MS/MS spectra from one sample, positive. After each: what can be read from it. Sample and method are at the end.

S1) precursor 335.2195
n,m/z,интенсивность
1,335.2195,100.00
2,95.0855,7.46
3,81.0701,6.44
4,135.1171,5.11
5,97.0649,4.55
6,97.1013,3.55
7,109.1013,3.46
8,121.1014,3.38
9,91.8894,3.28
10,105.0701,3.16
Likely formula C18H32O4 ([M+Na]+, ion C18H32NaO4+). A better scan would help confirm this. Confidence 0.85. Observed at 302 s.
Assigned peaks: 335.2195 C18H32NaO4+ (precursor); 135.1171 C10H15+; 121.1014 C9H13+; 109.1013 C8H13+; 105.0701 C8H9+; 97.1013 C7H13+; 97.0649 C6H9O+; 95.0855 C7H11+; 81.0701 C6H9+

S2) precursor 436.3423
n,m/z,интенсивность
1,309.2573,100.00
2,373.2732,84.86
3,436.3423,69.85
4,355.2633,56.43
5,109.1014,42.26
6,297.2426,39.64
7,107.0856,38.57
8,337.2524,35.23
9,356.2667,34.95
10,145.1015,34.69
Ion formula probably C26H46NO4+. Class: Steroids and steroid derivatives. Confidence 0.87. Observed at 279 s.
Assigned peaks: 436.3423 C26H46NO4+ (precursor); 373.2732 C24H37O3+; 355.2633 C24H35O2+; 337.2524 C24H33O+; 309.2573 C23H33+; 297.2426 C18H33O3+; 145.1015 C11H13+; 109.1014 C8H13+; 107.0856 C8H11+

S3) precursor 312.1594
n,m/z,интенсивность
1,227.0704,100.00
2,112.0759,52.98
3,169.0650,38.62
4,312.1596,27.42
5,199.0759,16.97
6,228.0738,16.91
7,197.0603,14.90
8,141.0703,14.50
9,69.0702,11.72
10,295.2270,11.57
Likely Piperettine, O=C(C=CC=CC=Cc1ccc2c(c1)OCO2)N1CCCCC1 (C19H21NO3, [M+H]+). Class: Benzodioxoles. Confidence 0.72. Observed at 300 s.
Assigned peaks: 312.1596 C19H22NO3+ (precursor); 227.0704 C14H11O3+ from *C(=O)C=CC=CC=Cc1ccc2c(c1)OCO2; 199.0759 C13H11O2+ from *C=CC=CC=Cc1ccc2c(c1)OCO2; 197.0603 C13H9O2+; 169.0650 C12H9O+; 141.0703 C11H9+; 112.0759 C6H10NO+ from *C(=O)N1CCCCC1; 69.0702 C5H9+
Structure candidates for C19H21NO3 [M+H]+, most likely first: Piperettine, O=C(C=CC=CC=Cc1ccc2c(c1)OCO2)N1CCCCC1, p=0.72; something else, p=0.28

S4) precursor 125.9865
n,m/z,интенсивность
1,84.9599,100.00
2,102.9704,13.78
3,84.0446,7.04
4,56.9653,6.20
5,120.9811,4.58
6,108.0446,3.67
Likely calcium adduct ion: CaC3H4NO2+. Confidence 0.65. Observed at 289 s.

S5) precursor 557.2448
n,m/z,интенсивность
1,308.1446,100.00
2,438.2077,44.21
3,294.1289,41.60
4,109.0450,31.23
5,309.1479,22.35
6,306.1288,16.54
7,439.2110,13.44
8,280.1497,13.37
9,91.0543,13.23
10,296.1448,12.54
Likely formula C33H33FN2O5 ([M+H]+, ion C33H34FN2O5+). Confidence 0.87. Observed at 287 s.
Assigned peaks: 280.1497 C19H19FN+; 109.0450 C7H6F+; 91.0543 C7H7+
Structure candidates for C33H33FN2O5 [M+H]+, most likely first: CC(C)C1(C(=O)Nc2ccccc2)C(=O)N(CCC2CC(O)CC(=O)O2)C(c2ccc(F)cc2)=C1c1ccccc1, p=0.16; CC(C)c1c(OC(=O)Nc2ccccc2)c(-c2ccccc2)c(-c2ccc(F)cc2)n1CCC1CC(O)CC(=O)O1, p=0.05; CC(C)c1c(C(=O)Nc2ccccc2)c(-c2ccccc2O)c(-c2ccc(F)cc2)n1CCC1CC(O)CC(=O)O1 (in silico), p=0.03; something else, p=0.76

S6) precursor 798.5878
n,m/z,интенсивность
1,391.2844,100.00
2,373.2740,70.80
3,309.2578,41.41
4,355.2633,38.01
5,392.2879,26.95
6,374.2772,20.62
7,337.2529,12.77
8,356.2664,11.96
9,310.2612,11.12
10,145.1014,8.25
[2M+NH4]+ of C24H38O4; best candidate, uncertain: 12-Ketolithocholic acid, CC(CCC(=O)O)C1CCC2C3CCC4CC(O)CCC4(C)C3CC(=O)C12C. Class: Steroids and steroid derivatives. Another ion of the same compound would help confirm this. Confidence 0.54. Observed at 281 s.
Assigned peaks: 391.2844 C24H39O4+; 373.2740 C24H37O3+; 355.2633 C24H35O2+; 337.2529 C24H33O+; 309.2578 C23H33+; 145.1014 C11H13+

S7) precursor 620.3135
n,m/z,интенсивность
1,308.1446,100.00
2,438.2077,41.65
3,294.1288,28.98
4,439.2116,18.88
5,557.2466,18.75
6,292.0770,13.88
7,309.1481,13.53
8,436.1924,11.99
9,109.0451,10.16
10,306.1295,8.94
Likely formula C35H39FN2O6 ([M+NH4]+, ion C35H43FN3O6+). Confidence 0.80. Observed at 288 s.
Assigned peaks: 557.2466 C33H34FN2O5+; 436.1924 C26H27FNO4+; 306.1295 C20H17FNO+; 109.0451 C7H6F+

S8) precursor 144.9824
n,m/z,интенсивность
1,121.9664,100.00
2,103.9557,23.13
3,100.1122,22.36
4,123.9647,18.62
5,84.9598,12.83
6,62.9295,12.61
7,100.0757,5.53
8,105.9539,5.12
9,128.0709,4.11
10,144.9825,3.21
Reads as inorganic or metal-containing ion. Confidence 0.80. Observed at 290 s.

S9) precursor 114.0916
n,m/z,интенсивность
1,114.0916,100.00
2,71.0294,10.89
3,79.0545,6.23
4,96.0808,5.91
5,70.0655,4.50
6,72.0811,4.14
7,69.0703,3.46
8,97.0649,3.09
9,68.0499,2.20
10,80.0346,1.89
Likely formula C6H11NO ([M+H]+, ion C6H12NO+). Confidence 0.73. Observed at 294 s.
Assigned peaks: 114.0916 C6H12NO+ (precursor); 97.0649 C6H9O+; 96.0808 C6H10N+; 79.0545 C6H7+; 72.0811 C4H10N+; 70.0655 C4H8N+; 69.0703 C5H9+; 68.0499 C4H6N+

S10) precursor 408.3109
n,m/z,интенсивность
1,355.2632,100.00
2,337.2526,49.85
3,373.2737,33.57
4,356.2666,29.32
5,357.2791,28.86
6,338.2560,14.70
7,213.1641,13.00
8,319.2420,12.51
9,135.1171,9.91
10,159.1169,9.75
Tentatively 7alpha-hydroxy-3-oxo-5beta-cholan-24-oate, CC(CCC(=O)O)C1CCC2C3C(O)CC4CC(=O)CCC4(C)C3CCC12C or a related isomer (C24H38O4, [M+NH4]+). Class: Steroids and steroid derivatives. Confidence 0.69. Observed at 298 s.
Assigned peaks: 373.2737 C24H37O3+; 355.2632 C24H35O2+; 337.2526 C24H33O+; 319.2420 C24H31+; 213.1641 C16H21+; 159.1169 C12H15+; 135.1171 C10H15+
Structure candidates for C24H38O4 [M+NH4]+, most likely first: 7alpha-hydroxy-3-oxo-5beta-cholan-24-oate, CC(CCC(=O)O)C1CCC2C3C(O)CC4CC(=O)CCC4(C)C3CCC12C, p=0.42; 12alpha-hydroxy-3-oxo-5beta-cholan-24-oate, CC(CCC(=O)O)C1CCC2C3CCC4CC(=O)CCC4(C)C3CC(O)C12C, p=0.24; 3beta-Hydroxy-11-oxo-5beta-cholan-24-oic Acid, CC(CCC(=O)O)C1CCC2C3CCC4CC(O)CCC4(C)C3C(=O)CC12C, p=0.06; CC(CCC(=O)O)C1CCC2C3CC(=O)C4CC(O)CCC4(C)C3CCC12C, p=0.05; something else, p=0.23

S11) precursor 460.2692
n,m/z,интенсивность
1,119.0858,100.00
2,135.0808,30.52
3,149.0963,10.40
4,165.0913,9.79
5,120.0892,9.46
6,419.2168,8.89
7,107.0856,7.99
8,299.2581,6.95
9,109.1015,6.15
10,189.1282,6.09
Ion formula probably C26H38NO6+. Confidence 0.57. Observed at 301 s.
Assigned peaks: 189.1282 C13H17O+; 165.0913 C10H13O2+; 149.0963 C10H13O+; 135.0808 C9H11O+; 119.0858 C9H11+; 109.1015 C8H13+; 107.0856 C8H11+

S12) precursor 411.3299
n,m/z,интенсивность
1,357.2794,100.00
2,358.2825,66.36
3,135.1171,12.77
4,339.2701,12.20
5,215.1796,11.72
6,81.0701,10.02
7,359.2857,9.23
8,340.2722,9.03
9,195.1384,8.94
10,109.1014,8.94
Likely Deoxycholic acid, CC(CCC(=O)O)C1CCC2C3CCC4CC(O)CCC4(C)C3CC(O)C12C or a close isomer (C24H40O4, [M+NH4]+). The selected precursor is its M+1 isotope peak. Confidence 0.77. Observed at 298 s.

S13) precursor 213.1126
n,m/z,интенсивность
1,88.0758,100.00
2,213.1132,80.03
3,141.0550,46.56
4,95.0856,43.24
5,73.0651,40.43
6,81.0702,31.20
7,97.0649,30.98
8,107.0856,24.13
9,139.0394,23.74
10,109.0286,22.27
Ion formula probably C11H17O4+. Confidence 0.72. Observed at 293 s.
Assigned peaks: 213.1132 C11H17O4+ (precursor); 141.0550 C7H9O3+; 139.0394 C7H7O3+; 109.0286 C6H5O2+; 107.0856 C8H11+; 97.0649 C6H9O+; 95.0856 C7H11+; 81.0702 C6H9+; 73.0651 C4H9O+

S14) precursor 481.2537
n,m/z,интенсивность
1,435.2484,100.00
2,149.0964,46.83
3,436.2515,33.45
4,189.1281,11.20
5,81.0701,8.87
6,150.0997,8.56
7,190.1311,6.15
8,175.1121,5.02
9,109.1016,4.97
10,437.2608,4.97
Neutral losses: CH2O2 to 435.2484. Fragments with one fitting formula: 149.0964 C10H13O+, 81.0701 C6H9+. Observed at 282 s.

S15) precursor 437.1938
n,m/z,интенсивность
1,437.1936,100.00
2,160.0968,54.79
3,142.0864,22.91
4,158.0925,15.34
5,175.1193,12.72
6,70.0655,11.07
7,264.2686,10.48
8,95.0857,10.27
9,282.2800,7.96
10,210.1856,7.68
Fragments with one fitting formula: 160.0968 C7H14NO3+, 158.0925 C6H12N3O2+, 142.0864 C7H12NO2+, 95.0857 C7H11+, 70.0655 C4H8N+. Often a marker: 70.0655 (proline immonium); isomers are possible. Candidate ion formulas, none certain: C22H25N6O4+ 0.17. Observed at 302 s.

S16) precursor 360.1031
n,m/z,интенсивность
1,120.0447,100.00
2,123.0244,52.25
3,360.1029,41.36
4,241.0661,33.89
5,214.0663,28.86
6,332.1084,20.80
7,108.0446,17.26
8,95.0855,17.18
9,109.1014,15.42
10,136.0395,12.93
Neutral losses: CO to 332.1084. Fragments with one fitting formula: 109.1014 C8H13+, 108.0446 C6H6NO+, 95.0855 C7H11+. Candidate ion formulas, none certain: C22H15FNO3+ 0.27. Observed at 301 s.

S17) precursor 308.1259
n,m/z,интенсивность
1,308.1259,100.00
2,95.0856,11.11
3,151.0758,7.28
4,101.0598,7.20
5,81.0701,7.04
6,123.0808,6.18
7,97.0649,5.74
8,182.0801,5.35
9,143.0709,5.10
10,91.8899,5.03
Ion formula probably C17H19NNaO3+. Confidence 0.75. Observed at 277 s.
Assigned peaks: 308.1259 C17H19NNaO3+ (precursor); 151.0758 C9H11O2+; 143.0709 C7H11O3+; 123.0808 C8H11O+; 101.0598 C5H9O2+; 97.0649 C6H9O+; 95.0856 C7H11+; 81.0701 C6H9+
Structure candidates for C17H19NO3 [M+Na]+, most likely first: C=CCn1c(CCC(=O)O)ccc1-c1ccc(OC)cc1, p=0.16; 1-(4-aminophenyl)-3-(2,3-dimethoxyphenyl)propan-1-one, COc1cccc(CCC(=O)c2ccc(N)cc2)c1OC, p=0.08; CCN1C(=O)C(=Cc2ccc(C)cc2)C(C(=O)OC)=C1C, p=0.03; something else, p=0.73

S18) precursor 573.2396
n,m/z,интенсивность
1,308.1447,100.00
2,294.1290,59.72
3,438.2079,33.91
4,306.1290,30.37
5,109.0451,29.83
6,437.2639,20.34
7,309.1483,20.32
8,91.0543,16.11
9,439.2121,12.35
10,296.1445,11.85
Likely formula C33H33FN2O6 ([M+H]+, ion C33H34FN2O6+). Confidence 0.75. Observed at 278 s.
Assigned peaks: 437.2639 C32H34F+; 109.0451 C7H6F+; 91.0543 C7H7+

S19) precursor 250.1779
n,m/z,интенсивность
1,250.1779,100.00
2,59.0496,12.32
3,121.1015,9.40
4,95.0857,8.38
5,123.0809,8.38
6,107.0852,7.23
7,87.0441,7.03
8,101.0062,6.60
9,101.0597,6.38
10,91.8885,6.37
Tentatively 13-aminotridec-8-enoic acid, NCCCCC=CCCCCCCC(=O)O or a related isomer (C13H25NO2, [M+Na]+). Another ion of the same compound would help confirm this. Confidence 0.62. Observed at 279 s.
Assigned peaks: 250.1779 C13H25NNaO2+ (precursor); 123.0809 C8H11O+; 121.1015 C9H13+; 107.0852 C8H11+; 101.0597 C5H9O2+; 95.0857 C7H11+; 87.0441 C4H7O2+; 59.0496 C3H7O+

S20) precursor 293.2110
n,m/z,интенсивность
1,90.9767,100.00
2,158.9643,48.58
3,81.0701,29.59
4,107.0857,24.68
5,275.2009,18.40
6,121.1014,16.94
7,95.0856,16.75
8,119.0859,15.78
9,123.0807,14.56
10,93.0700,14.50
Composition C18H29O3+; not identified further. Confidence 1.00. Observed at 275 s.
Assigned peaks: 275.2009 C18H27O2+; 123.0807 C8H11O+; 121.1014 C9H13+; 119.0859 C9H11+; 107.0857 C8H11+; 95.0856 C7H11+; 93.0700 C7H9+; 81.0701 C6H9+

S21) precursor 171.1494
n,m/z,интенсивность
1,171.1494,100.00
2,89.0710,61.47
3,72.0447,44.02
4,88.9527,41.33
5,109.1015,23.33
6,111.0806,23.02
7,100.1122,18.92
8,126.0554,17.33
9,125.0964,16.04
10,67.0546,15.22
Likely formula C9H18N2O ([M+H]+, ion C9H19N2O+). Confidence 0.77. Observed at 294 s.
Assigned peaks: 171.1494 C9H19N2O+ (precursor); 125.0964 C8H13O+; 111.0806 C7H11O+; 109.1015 C8H13+; 100.1122 C6H14N+; 89.0710 C3H9N2O+; 72.0447 C3H6NO+; 67.0546 C5H7+

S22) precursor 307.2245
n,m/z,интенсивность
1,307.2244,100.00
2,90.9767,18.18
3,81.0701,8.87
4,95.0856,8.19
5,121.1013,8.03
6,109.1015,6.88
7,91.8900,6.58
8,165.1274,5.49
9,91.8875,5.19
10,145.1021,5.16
Ion formula probably C17H32NaO3+. Possibly formed in the source. Observed at 287 s.

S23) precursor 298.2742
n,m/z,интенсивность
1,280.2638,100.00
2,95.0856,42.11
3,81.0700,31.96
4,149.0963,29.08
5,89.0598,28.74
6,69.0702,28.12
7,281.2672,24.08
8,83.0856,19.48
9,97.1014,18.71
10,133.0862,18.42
Likely formula C18H35NO2 ([M+H]+, ion C18H36NO2+). Confidence 0.84. Observed at 274 s.
Assigned peaks: 280.2638 C18H34NO+; 149.0963 C10H13O+; 97.1014 C7H13+; 95.0856 C7H11+; 83.0856 C6H11+; 81.0700 C6H9+; 69.0702 C5H9+

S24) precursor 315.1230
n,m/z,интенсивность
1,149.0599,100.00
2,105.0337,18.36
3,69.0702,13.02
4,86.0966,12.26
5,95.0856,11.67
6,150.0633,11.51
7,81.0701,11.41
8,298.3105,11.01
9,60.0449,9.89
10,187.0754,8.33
Fragments with one fitting formula: 95.0856 C7H11+, 86.0966 C5H12N+, 81.0701 C6H9+, 69.0702 C5H9+, 60.0449 C2H6NO+. Observed at 303 s.

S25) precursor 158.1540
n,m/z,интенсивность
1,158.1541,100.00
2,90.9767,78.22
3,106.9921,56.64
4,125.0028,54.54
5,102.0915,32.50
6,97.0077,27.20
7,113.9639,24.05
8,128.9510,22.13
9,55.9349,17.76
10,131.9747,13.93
Composition C9H20NO+; not identified further. Some main peaks are unassigned, so the spectrum may be mixed. Observed at 286 s.

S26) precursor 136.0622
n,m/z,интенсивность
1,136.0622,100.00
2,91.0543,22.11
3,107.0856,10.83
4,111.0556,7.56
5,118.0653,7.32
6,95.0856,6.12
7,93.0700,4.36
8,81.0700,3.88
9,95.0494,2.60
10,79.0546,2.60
Ion formula probably C5H6N5+. Observed at 295 s.

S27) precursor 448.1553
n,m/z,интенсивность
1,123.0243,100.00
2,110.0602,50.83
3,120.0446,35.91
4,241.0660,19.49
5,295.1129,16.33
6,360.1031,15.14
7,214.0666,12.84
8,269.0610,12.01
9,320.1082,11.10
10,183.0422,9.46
Ion formula probably C26H23FNO5+. Confidence 0.72. Observed at 300 s.
Assigned peaks: 214.0666 C13H9FNO+; 123.0243 C7H4FO+; 120.0446 C7H6NO+; 110.0602 C6H8NO+

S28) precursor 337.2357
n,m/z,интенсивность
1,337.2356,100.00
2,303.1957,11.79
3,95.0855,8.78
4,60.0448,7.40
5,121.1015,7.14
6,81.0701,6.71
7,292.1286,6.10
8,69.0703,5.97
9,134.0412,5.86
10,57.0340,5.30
Composition C18H34NaO4+; not identified further. Another ion of the same compound would help confirm this. Observed at 277 s.

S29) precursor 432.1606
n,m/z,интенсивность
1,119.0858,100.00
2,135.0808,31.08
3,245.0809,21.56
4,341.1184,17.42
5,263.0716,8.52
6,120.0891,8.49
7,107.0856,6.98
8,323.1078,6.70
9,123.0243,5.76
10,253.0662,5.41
Ion formula probably C26H23FNO4+. A better scan would help confirm this. Confidence 0.76. Observed at 299 s.
Assigned peaks: 245.0809 C14H13O4+; 135.0808 C9H11O+; 123.0243 C7H4FO+; 119.0858 C9H11+; 107.0856 C8H11+

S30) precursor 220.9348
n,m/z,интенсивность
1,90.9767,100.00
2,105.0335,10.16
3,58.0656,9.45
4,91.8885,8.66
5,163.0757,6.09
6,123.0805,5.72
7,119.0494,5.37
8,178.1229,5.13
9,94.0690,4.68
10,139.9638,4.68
Reads as inorganic or metal-containing ion. A better scan would help confirm this. Confidence 0.78. Observed at 292 s.

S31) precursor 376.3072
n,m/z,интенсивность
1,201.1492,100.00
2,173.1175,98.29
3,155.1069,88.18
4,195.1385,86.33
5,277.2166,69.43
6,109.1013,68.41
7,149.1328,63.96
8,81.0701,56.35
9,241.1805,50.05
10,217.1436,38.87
Likely formula C20H38O5 ([M+NH4]+, ion C20H42NO5+). Confidence 0.87. Observed at 282 s.
Assigned peaks: 277.2166 C18H29O2+; 217.1436 C11H21O4+; 201.1492 C11H21O3+; 195.1385 C12H19O2+; 173.1175 C9H17O3+; 155.1069 C9H15O2+; 149.1328 C11H17+; 109.1013 C8H13+; 81.0701 C6H9+

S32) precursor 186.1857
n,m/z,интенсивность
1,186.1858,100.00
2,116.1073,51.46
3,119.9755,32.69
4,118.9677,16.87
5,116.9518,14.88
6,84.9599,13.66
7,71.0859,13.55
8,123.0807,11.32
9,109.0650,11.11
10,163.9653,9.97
Likely formula C11H23NO ([M+H]+, ion C11H24NO+). Observed at 291 s.

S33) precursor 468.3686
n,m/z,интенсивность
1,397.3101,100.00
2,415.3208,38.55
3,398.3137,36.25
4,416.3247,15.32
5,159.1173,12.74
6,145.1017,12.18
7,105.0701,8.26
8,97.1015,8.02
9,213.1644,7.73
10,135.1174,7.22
Likely trihydroxycholestanoic acid, CC(CCCC(C)C1CCC2C3C(O)CC4CC(O)CCC4(C)C3CC(O)C12C)C(=O)O (C27H46O5, [M+NH4]+). Class: Steroids and steroid derivatives. Confidence 0.76. Observed at 300 s.
Assigned peaks: 415.3208 C27H43O3+; 397.3101 C27H41O2+; 213.1644 C16H21+; 159.1173 C12H15+; 145.1017 C11H13+; 135.1174 C10H15+; 105.0701 C8H9+; 97.1015 C7H13+
Structure candidates for C27H46O5 [M+NH4]+, most likely first: trihydroxycholestanoic acid, CC(CCCC(C)C1CCC2C3C(O)CC4CC(O)CCC4(C)C3CC(O)C12C)C(=O)O, p=0.76; CC(CCCC(C)C1CC(O)C2C3C(O)CC4CC(O)CCC4(C)C3CCC12C)C(=O)O, p=0.03; something else, p=0.21

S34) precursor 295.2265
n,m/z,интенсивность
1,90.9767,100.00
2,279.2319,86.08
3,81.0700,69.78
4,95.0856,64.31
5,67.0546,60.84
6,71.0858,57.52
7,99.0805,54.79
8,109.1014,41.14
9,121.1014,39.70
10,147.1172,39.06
Likely formula C18H30O3 ([M+H]+, ion C18H31O3+). Confidence 0.82. Observed at 286 s.
Assigned peaks: 147.1172 C11H15+; 121.1014 C9H13+; 109.1014 C8H13+; 99.0805 C6H11O+; 95.0856 C7H11+; 81.0700 C6H9+; 71.0858 C5H11+; 67.0546 C5H7+

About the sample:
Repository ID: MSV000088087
